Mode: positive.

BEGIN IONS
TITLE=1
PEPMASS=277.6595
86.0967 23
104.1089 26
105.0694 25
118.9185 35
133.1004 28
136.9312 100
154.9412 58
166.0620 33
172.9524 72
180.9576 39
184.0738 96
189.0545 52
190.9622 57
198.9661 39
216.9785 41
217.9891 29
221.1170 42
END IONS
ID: Likely inorganic or metal-containing ion. Estimated probability 0.80. Retention 7.3 min.

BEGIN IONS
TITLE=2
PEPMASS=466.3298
95.0863 2
98.9831 6 H4O4P+
142.0264 2
155.0099 8 C3H8O5P+
173.0196 4
292.2998 100 C20H38N+
293.3033 23
294.3086 3
310.3110 28 C20H40NO+
311.3136 6
337.2055 2
390.2780 9 C20H41NO4P+ (C3H8O2 lost)
446.3036 7
464.3136 13
END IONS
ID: Likely the lipid LPE O-18:1 (C23H48NO6P, [M+H]+). Estimated probability 0.89. Retention 7.3 min.

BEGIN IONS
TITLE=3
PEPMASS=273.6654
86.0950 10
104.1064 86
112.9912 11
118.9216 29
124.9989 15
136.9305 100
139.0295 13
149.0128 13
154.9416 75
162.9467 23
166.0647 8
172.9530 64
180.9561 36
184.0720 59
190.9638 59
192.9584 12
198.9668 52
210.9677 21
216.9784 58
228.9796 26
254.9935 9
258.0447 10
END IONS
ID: Likely inorganic or metal-containing ion. Estimated probability 0.80. Retention 7.4 min.

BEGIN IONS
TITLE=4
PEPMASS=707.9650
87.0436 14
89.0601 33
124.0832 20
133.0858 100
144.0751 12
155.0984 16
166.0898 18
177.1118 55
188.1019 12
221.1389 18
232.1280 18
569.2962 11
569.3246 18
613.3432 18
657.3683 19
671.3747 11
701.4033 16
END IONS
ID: Fragments with one fitting formula: 133.0858 C6H13O3+, 89.0601 C4H9O2+, 87.0436 C4H7O2+. Commonly read as 133.0858 (polyethylene glycol unit), 89.0601 (polyethylene glycol unit), though other structures fit. Retention 7.4 min.

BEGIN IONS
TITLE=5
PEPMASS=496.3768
86.0965 13 C5H12N+
104.1069 58 C5H14NO+
105.1065 6
125.0002 30 C2H6O4P+
166.0644 4
181.0239 6
184.0724 100 C5H15NO4P+
240.0995 14 C8H19NO5P+
494.3622 57
496.3747 35 C25H55NO6P+ (precursor)
END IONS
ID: Likely the lipid LPC O-17:0 (C25H54NO6P, [M+H]+). Estimated probability 0.76. Retention 7.5 min.

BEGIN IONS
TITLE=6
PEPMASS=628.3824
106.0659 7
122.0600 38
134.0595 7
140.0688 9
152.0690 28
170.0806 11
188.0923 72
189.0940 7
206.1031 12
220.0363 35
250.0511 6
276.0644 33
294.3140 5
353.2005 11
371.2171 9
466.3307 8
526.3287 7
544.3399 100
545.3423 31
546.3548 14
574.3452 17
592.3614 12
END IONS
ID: Losses from the precursor: 2 H2O to 592.3614. Fragments with one fitting formula: 122.0600 C7H8NO+. Retention 7.6 min.

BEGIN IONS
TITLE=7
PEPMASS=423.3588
85.0279 34 C4H5O2+
144.1027 6 C7H14NO2+
247.2441 5
361.3215 21 C23H41N2O+ (C2H6O2 lost)
362.3091 5
362.3633 5
367.2837 6
379.3301 75 C23H43N2O2+ (C2H4O lost)
380.3364 19
392.3293 8
420.3706 5
423.3561 100 C25H47N2O3+ (precursor)
END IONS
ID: Ion formula probably C25H47N2O3+. Estimated probability 0.50. Retention 7.6 min.
Structure candidates, most likely first: CCCCCCCCC=CCCCCCCCC1=NCC[N+]1(CCO)CCC(=O)[O-] as [M+H]+: 12%; CCCCCCCCCCCCCCCCCCC1=NC=C[N+]1(CC(=O)O)C(C)O as [M]+: 5%; not listed: 83%

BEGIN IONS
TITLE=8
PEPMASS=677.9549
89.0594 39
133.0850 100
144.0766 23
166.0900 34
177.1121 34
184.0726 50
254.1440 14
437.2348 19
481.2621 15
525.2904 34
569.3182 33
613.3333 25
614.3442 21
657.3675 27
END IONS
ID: Fragments with one fitting formula: 144.0766 C5H10N3O2+, 89.0594 C4H9O2+. Commonly read as 89.0594 (polyethylene glycol unit), though other structures fit. Retention 8.0 min.

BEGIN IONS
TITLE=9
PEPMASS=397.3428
252.2674 13 C17H34N+
298.2212 4
298.2740 100 C18H36NO2+ (C5H9NO lost)
299.2782 20
END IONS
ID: Ion formula probably C23H45N2O3+. Estimated probability 0.52. Retention 8.4 min.

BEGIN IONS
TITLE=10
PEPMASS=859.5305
95.0848 3
107.0839 2
109.1011 4
121.1022 3
123.1168 3
135.1155 3
137.1289 4
149.1347 3
263.2370 10 C18H31O+
264.2407 2
283.0198 33 C8H12O9P+
284.0209 6
337.2733 8 C21H37O3+
573.4891 2
574.4919 7
599.5026 100 C39H67O4+
600.5052 45
601.5059 10
802.5423 2
855.5020 4
856.5069 7
857.4979 3
END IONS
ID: Tentatively the lipid PI 36:4 (C45H79O13P, [M+H]+). Estimated probability 0.59. Retention 8.8 min.

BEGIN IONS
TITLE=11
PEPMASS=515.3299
81.0694 8 C6H9+
95.0861 7 C7H11+
107.0866 6
109.1015 8 C8H13+
120.0801 56 C8H10N+
121.1020 7 C9H13+
135.1139 8
166.0877 15
206.0634 24 C11H12NOS+
262.2540 6
264.2682 16 C18H34N+
265.2687 7
288.2620 7
305.2262 16
322.2579 100
323.2594 36
324.2575 12
333.2257 7 C21H33OS+
366.3169 10
412.3205 25 C27H42NO2+
413.3271 15 C27H43NO2+•
515.3289 81 C30H47N2O3S+ (precursor)
END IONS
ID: Ion formula probably C30H47N2O3S+. Likely class: Carboxylic acids and derivatives. Estimated probability 0.70. Retention 9.1 min.

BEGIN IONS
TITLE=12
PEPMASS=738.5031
120.9632 2
121.1012 2
135.1157 3
164.0077 3
263.2381 6
265.2525 4
306.2798 28 C20H36NO+
307.2803 5
308.2941 4
337.2753 4
339.2901 3
575.5038 3
597.4912 5
598.4869 3
599.5057 5
600.5037 2
601.5193 100
602.5222 22
695.4648 3
738.5031 4 C39H74NNaO8P+ (precursor)
END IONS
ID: Ion C39H74NNaO8P+, likely [M+Na]+ of C39H74NO8P; structure open. Likely class: Glycerophospholipids. Estimated probability 0.84. Retention 9.6 min.

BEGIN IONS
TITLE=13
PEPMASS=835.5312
95.0869 2
115.0753 4
117.0922 4
147.1151 2
157.1223 2
175.1349 4
186.1231 3
233.1771 3
239.2356 3
263.2374 5 C18H31O+
313.2723 5 C19H37O3+
337.2737 4
389.2448 4 C20H38O5P+
447.2933 7 C23H43O8+
505.3313 4
563.3815 4
575.5048 100 C37H67O4+
576.5056 40
577.5099 10
621.4164 2
679.4495 3
737.4963 2
END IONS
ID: Tentatively the lipid PI 34:2 (C43H79O13P, [M+H]+). Estimated probability 0.62. Retention 10.5 min.

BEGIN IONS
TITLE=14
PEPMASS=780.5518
86.0961 6 C5H12N+
125.0016 2
146.9813 80 C2H5NaO4P+
164.9923 6 C2H7NaO5P+
184.0740 45
185.0741 4
226.9524 4
263.2363 2
441.2355 2
465.2412 5
478.3291 2
524.3116 2
575.5032 27 C37H67O4+
576.5062 16
577.5095 3
597.4869 66
598.4918 25
599.4938 5
721.4797 66 C39H71NaO8P+ (C3H9N lost)
722.4803 29
723.4860 8
780.5504 100 C42H80NNaO8P+ (precursor)
END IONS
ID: Tentatively the lipid PC 34:2 (C42H80NO8P, [M+Na]+). Estimated probability 0.61. Retention 13.2 min.

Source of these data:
Source given for the study: food metagenome
Acquired on: maXis
Study design: Untargeted metabolomics of a plate of diverse complex foods from the Global FoodOmics project, extracted with ethanol. The runs cover many different foods with no controlled comparison, plus solvent blanks and a standard mix.
Preparation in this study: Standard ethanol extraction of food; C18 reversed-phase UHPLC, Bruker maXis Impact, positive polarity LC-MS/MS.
Sample: material: Pork_NS_as_to_cut_cooked_NS_as_to_fat_eaten; extract: ethanol; method: C18 RP-UHPLC, maXis Impact, positive LC-MS/MS
Study: GFOP - Food - Plate13 complex
Keywords: Global FoodOmics, GFOP, food, complex foods, metabolome, microbiome
